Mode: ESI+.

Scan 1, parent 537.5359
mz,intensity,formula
537.5399,3,C34H69N2O2+ (precursor)
300.3087,4,
299.3053,18,C18H39N2O+
284.2861,2,
283.2826,26,
282.2793,100,C18H36NO+
281.2960,14,C18H37N2+
-> [M+H]+ of C34H68N2O2; a weak lead is N-[2-(hexadecanoylamino)ethyl]hexadecanamide, CCCCCCCCCCCCCCCC(=O)NCCNC(=O)CCCCCCCCCCCCCCC or something close to it. (p = 0.68). Elutes at 11.9 min.
Possible structures for C34H68N2O2 [M+H]+ (probability): N-[2-(hexadecanoylamino)ethyl]hexadecanamide, CCCCCCCCCCCCCCCC(=O)NCCNC(=O)CCCCCCCCCCCCCCC, p=68%; not listed, p=32%

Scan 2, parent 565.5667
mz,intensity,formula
565.5617,9,C36H73N2O2+ (precursor)
328.3419,8,
327.3362,23,C20H43N2O+
311.3148,22,
310.3106,100,C20H40NO+
309.3277,21,C20H41N2+
300.3131,4,
299.3055,18,C18H39N2O+
283.2829,24,
282.2789,89,C18H36NO+
281.2936,15,
242.8492,3,
226.9495,6,
184.8882,3,
158.9673,4,
-> Likely N-[2-(hexadecanoylamino)ethyl]octadecanamide, CCCCCCCCCCCCCCCCCC(=O)NCCNC(=O)CCCCCCCCCCCCCCC or a close isomer (C36H72N2O2, [M+H]+). (p = 0.73). Elutes at 13.1 min.
Possible structures for C36H72N2O2 [M+H]+ (probability): N-[2-(hexadecanoylamino)ethyl]octadecanamide, CCCCCCCCCCCCCCCCCC(=O)NCCNC(=O)CCCCCCCCCCCCCCC, p=73%; not listed, p=27%

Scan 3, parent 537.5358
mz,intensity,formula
537.5424,3,
300.3087,5,
299.3056,21,C18H39N2O+
284.2845,4,
283.2819,22,
282.2784,100,C18H36NO+
281.2964,12,
263.9550,3,
-> [M+H]+ of C34H68N2O2; a weak lead is N-[2-(hexadecanoylamino)ethyl]hexadecanamide, CCCCCCCCCCCCCCCC(=O)NCCNC(=O)CCCCCCCCCCCCCCC or something close to it. (p = 0.68). Elutes at 11.9 min.
Possible structures for C34H68N2O2 [M+H]+ (probability): N-[2-(hexadecanoylamino)ethyl]hexadecanamide, CCCCCCCCCCCCCCCC(=O)NCCNC(=O)CCCCCCCCCCCCCCC, p=68%; not listed, p=32%

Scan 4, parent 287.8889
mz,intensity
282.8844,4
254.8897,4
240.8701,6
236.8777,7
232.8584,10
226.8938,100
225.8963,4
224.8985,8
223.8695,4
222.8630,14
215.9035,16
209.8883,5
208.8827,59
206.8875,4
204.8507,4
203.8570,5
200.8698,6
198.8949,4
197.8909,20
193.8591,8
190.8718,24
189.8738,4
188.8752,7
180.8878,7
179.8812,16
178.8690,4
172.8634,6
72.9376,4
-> Reads as inorganic or metal-containing ion. (p = 0.80). Elutes at 13.3 min.

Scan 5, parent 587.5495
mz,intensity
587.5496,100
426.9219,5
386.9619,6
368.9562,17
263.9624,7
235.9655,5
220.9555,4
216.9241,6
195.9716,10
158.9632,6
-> Reads as inorganic or metal-containing ion. (p = 0.80). Elutes at 13.0 min.

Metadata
Source given for the study: food metagenome
Mass spectrometer: maXis
Study design: Food and beverage samples (tea, coffee, tomato, meat, milk and yogurt) were profiled by untargeted LC-MS/MS as part of a FoodOmics class project. The design is mainly a survey of food types, with some time-course tomato samples.
Material: tomato
Extract: ethanol
Method: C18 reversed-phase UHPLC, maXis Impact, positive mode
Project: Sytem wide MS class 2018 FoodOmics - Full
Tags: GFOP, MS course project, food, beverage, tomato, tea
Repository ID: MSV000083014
